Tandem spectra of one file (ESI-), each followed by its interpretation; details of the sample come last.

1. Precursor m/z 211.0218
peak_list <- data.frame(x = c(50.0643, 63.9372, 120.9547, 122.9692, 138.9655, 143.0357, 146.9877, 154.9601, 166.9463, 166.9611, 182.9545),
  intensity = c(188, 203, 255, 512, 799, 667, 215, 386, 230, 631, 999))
Reads as inorganic or metal-containing ion. The spectrum may be mixed. Observed at 3.8 min. Collision energy 40.

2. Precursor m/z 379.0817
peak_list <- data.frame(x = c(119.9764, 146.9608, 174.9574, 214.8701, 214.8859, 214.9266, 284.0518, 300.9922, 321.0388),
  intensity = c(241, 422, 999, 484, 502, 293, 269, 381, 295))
Reads as inorganic or metal-containing ion. The spectrum may be mixed. Observed at 3.6 min. Collision energy 40.

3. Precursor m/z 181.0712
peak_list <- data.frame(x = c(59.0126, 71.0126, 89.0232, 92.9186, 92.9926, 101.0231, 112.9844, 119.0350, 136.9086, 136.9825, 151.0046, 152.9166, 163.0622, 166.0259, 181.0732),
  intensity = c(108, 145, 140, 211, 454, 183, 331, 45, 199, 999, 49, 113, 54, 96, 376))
The ion is C6H13O6-. This scan alone may not settle the call. Some main peaks are unassigned, so the spectrum may be mixed. The spectrum may be mixed. Observed at 3.1 min. Collision energy 40.

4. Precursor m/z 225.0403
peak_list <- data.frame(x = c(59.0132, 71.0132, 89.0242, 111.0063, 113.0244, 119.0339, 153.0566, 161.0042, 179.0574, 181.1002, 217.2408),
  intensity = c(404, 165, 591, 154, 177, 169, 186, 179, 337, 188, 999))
Tentative composition C10H9O6-. The spectrum may be mixed. Observed at 3.4 min. Collision energy 40.

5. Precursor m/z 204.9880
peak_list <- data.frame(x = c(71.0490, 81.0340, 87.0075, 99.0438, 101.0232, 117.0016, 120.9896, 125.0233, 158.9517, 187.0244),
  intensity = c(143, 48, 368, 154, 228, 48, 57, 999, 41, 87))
No confident formula. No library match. The spectrum may be mixed. Observed at 3.7 min. Collision energy 40.

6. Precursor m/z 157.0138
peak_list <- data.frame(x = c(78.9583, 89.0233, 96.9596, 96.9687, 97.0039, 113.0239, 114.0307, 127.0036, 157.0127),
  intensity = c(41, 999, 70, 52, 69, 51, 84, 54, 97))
Candidate ion formulas, none certain: C6H5O5- 0.85. If C6H5O5-: assigned ions: 127.0036 C5H3O4-, 113.0239 C5H5O3-. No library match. The spectrum may be mixed. Observed at 3.0 min. Collision energy 40.

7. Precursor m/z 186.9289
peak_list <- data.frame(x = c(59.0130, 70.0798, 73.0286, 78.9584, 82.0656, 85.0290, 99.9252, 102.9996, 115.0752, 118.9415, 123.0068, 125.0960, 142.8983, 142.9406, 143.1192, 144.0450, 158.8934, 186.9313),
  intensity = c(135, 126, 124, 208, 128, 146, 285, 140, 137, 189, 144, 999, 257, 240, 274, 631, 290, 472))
No confident formula. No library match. The spectrum may be mixed. Observed at 3.2 min. Collision energy 40.

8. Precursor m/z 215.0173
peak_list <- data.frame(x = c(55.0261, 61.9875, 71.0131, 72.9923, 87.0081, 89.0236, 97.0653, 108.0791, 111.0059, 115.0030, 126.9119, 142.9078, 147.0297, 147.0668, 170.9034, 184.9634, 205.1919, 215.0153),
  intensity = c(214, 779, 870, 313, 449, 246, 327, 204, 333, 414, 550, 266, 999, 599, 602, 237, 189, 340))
No confident formula. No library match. The spectrum may be mixed. Observed at 3.8 min. Collision energy 40.

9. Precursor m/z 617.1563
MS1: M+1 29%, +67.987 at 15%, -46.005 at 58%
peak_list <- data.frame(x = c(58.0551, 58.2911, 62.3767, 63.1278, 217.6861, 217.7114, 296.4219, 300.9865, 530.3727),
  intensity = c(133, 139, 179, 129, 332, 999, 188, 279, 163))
The ion is C26H35O13P2-. Some main peaks are unassigned, so the spectrum may be mixed. Observed at 3.2 min. Collision energy 40.

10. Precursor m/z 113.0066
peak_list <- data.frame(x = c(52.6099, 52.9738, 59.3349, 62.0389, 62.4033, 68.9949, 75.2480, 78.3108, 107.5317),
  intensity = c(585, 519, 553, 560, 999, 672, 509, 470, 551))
Tentative composition C5H5OS-. Some main peaks are unassigned, so the spectrum may be mixed. The spectrum may be mixed. Observed at 3.3 min. Collision energy 40.

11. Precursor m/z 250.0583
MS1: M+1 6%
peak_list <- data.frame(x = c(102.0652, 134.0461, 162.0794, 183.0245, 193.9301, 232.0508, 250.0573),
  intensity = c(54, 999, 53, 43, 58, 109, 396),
  label = c(NA, "C5H4N5-", NA, NA, NA, NA, "C9H8N5O4- precursor"))
Tentative composition C9H8N5O4-. This scan alone may not settle the call. Observed at 3.8 min. Collision energy 40.
Candidates for C9H9N5O4 [M-H]-, with the chance of each: 2-(9H-purin-6-ylamino)butanedioic acid, O=C(O)CC(Nc1ncnc2[nH]cnc12)C(=O)O, p=0.22; 2-(6-aminopurin-9-yl)butanedioic acid, Nc1ncnc2c1ncn2C(CC(=O)O)C(=O)O, p=0.07; other, p=0.71

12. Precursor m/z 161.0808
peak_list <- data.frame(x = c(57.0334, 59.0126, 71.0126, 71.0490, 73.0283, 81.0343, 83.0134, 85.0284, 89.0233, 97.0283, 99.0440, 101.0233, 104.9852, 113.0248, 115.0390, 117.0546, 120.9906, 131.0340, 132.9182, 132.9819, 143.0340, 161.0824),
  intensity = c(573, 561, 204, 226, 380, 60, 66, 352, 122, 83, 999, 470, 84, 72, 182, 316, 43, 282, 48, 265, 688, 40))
No confident formula. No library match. The spectrum may be mixed. Observed at 3.3 min. Collision energy 40.

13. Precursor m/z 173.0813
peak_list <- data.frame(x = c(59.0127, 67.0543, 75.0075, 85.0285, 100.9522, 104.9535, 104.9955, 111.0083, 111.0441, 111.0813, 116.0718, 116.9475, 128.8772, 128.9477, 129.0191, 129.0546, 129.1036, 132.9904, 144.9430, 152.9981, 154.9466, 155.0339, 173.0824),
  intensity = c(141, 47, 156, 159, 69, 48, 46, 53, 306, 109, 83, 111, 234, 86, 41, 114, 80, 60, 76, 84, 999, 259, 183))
Ion C8H13O4-, likely [M-H]- of C8H14O4; structure open. The spectrum may be mixed. Observed at 3.5 min. Collision energy 40.

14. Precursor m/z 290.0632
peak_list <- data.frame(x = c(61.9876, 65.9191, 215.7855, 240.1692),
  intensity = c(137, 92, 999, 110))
Reads as inorganic or metal-containing ion. Observed at 3.4 min. Collision energy 40.

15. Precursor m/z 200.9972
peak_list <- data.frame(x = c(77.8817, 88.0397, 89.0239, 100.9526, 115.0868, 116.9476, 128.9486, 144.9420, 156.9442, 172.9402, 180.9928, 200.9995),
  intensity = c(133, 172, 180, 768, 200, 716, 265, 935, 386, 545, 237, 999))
Reads as inorganic or metal-containing ion. The spectrum may be mixed. Observed at 3.8 min. Collision energy 40.

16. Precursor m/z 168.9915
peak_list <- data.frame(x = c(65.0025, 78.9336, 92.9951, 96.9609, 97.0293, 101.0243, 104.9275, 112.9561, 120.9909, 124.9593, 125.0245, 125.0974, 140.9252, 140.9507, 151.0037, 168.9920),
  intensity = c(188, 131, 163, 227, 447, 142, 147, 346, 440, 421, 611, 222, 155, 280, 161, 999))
No confident formula. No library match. The spectrum may be mixed. Observed at 3.8 min. Collision energy 40.

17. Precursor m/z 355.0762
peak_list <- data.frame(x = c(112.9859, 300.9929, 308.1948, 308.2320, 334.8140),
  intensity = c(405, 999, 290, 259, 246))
Tentative composition C12H16N2NaO9-. Another ion of the same compound would help confirm this. Some main peaks are unassigned, so the spectrum may be mixed. Observed at 3.3 min. Collision energy 40.

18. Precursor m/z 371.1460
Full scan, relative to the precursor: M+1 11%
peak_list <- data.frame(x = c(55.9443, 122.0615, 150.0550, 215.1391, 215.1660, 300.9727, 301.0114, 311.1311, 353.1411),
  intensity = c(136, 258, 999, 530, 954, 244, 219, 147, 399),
  label = c(NA, NA, "C8H8NO2-", "C10H19N2O3-", NA, NA, NA, NA, NA))
Ion C16H23N2O8-, likely [M-H]- of C16H24N2O8; structure open. This scan alone may not settle the call. Observed at 3.0 min. Collision energy 40.
Candidates for C16H24N2O8 [M-H]-, with the chance of each: CC(=O)NC1C(OCc2cnc(C)c(O)c2CO)OC(CO)C(O)C1O, p=0.36; CC(=O)NC1C(OCc2c(CO)cnc(C)c2O)OC(CO)C(O)C1O, p=0.11; other, p=0.53

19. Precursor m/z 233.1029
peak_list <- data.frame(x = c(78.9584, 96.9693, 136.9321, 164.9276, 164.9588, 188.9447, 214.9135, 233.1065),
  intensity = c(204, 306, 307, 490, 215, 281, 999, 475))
Reads as inorganic or metal-containing ion. The spectrum may be mixed. Observed at 3.6 min. Collision energy 40.

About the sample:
Species: Triticum aestivum
Acquired on: Thermo Q Exactive HF-X Orbitrap
Material: grain
Extract: 80% methanol
Method: negative polarity, C18
Strain: Zhoumai 22
Sample metadata: cultivar: ZM22; chromatography: Reversed phase; Thermo Hypersil GOLD C18 (100 x 2.1mm, 1.9um)
Project: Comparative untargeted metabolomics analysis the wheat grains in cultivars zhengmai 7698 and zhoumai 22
